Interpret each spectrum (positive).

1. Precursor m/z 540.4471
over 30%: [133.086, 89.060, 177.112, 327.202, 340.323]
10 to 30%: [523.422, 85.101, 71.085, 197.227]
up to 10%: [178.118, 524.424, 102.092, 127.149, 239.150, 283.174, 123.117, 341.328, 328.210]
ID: Ion formula probably C28H62NO8+. Retention time: 466 s.
Peaks:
71.085 = C5H11+
85.101 = C6H13+
123.117 = C9H15+
127.149 = C9H19+
197.227 = C14H29+
239.150 = C10H23O6+
283.174 = C12H27O7+
327.202 = C14H31O8+
523.422 = C28H59O8+ (NH3 lost)
Possible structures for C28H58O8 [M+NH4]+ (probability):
CCCCCCCCCCCCCCOCCOCCOCCOCCOCCOCCOCCO: 0.48
not listed: 0.52

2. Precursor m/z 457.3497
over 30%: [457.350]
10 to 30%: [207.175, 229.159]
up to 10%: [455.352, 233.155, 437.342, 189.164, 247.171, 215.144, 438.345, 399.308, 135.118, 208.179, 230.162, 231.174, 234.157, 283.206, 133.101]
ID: Mass differences fit HF to 437.342. Small ions: 135.118 C10H15+. Retention time: 457 s.

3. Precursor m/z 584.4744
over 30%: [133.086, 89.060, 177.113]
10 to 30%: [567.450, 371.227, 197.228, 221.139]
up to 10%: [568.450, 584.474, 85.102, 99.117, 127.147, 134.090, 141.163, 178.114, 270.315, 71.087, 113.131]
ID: Ion formula probably C30H66NO9+. This scan alone may not settle the call. Retention time: 472 s.
Peaks:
71.087 = C5H11+
85.102 = C6H13+
89.060 = C4H9O2+
99.117 = C7H15+
127.147 = C9H19+
133.086 = C6H13O3+
141.163 = C10H21+
177.113 = C8H17O4+
197.228 = C14H29+
221.139 = C10H21O5+
270.315 = C18H40N+
371.227 = C16H35O9+
567.450 = C30H63O9+ (NH3 lost)
568.450 = C29H62NO9+ (CH4 lost)
584.474 = C30H66NO9+ (precursor)
Possible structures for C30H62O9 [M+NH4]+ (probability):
CCCCCCCCCCCCCCOCCOCCOCCOCCOCCOCCOCCOCCO: 0.34
not listed: 0.66

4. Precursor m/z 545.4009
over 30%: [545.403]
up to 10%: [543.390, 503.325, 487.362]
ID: Ion formula probably C28H58NaO8+. Another ion of the same compound would help confirm this. Retention time: 457 s.

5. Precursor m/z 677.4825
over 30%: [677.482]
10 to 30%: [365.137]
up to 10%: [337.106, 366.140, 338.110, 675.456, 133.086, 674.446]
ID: Ion formula probably C34H70NaO11+. Another ion of the same compound would help confirm this. Retention time: 470 s.

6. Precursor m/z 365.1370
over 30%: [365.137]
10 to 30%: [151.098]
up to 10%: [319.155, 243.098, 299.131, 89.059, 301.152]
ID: Ion formula probably C20H22NaO5+. Retention time: 464 s.
Peaks:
151.098 = C6H15O4+
243.098 = C13H16NaO3+ (C7H6O2 lost)
299.131 = C18H19O4+ (C2H3NaO lost)
365.137 = C20H22NaO5+ (precursor)

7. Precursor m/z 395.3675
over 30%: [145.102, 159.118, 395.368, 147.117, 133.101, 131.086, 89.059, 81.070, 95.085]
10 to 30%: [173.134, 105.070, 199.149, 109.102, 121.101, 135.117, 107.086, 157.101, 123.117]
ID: Ion formula probably C29H47+. Likely class: Steroids and steroid derivatives. Retention time: 468 s.
Peaks:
81.070 = C6H9+
95.085 = C7H11+
105.070 = C8H9+
107.086 = C8H11+
109.102 = C8H13+
121.101 = C9H13+
123.117 = C9H15+
131.086 = C10H11+
133.101 = C10H13+
135.117 = C10H15+
145.102 = C11H13+
147.117 = C11H15+
157.101 = C12H13+
159.118 = C12H15+
173.134 = C13H17+
199.149 = C15H19+ (C14H28 lost)
395.368 = C29H47+ (precursor)
Possible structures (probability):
Ikshusterol, CCC(CCC(C)C1CCC2C3C(O)C=C4CC(O)CCC4(C)C3CCC12C)C(C)C as [M+H-2H2O]+: 0.19
Stigmast-4-ene-3,6-diol, CCC(CCC(C)C1CCC2C3CC(O)C4=CC(O)CCC4(C)C3CCC12C)C(C)C as [M+H-2H2O]+: 0.04
CCC(CCC(C)C1CCC2C3C=CC4=CC=CCC4(C)C3CCC12C)C(C)C as [M+H]+: 0.04
not listed: 0.73

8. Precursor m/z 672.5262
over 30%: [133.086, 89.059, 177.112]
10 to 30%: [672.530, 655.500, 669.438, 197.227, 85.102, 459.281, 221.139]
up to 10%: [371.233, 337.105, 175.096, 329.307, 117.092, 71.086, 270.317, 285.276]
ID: Ion formula probably C34H74NO11+. This scan alone may not settle the call. Retention time: 471 s.
Peaks:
71.086 = C5H11+
85.102 = C6H13+
89.059 = C4H9O2+
117.092 = C6H13O2+
133.086 = C6H13O3+
175.096 = C8H15O4+
177.112 = C8H17O4+
197.227 = C14H29+
221.139 = C10H21O5+
270.317 = C18H40N+
329.307 = C20H41O3+
459.281 = C20H43O11+
655.500 = C34H71O11+ (NH3 lost)
672.530 = C34H74NO11+ (precursor)
Possible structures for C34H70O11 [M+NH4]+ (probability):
CCCCCCCCCCCCCCOCCOCCOCCOCCOCCOCCOCCOCCOCCOCCO: 0.31
not listed: 0.69

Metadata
Sample origin: Homo sapiens
Mass spectrometer: maXis
Preparation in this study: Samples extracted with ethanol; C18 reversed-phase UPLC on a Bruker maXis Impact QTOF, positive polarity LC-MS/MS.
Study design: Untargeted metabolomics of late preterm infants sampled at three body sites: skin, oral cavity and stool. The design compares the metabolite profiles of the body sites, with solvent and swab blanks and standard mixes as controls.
Method: C18 RP-UPLC maXis Impact positive mode
Material: oral cavity swab
Clinical group: healthy late preterm infant
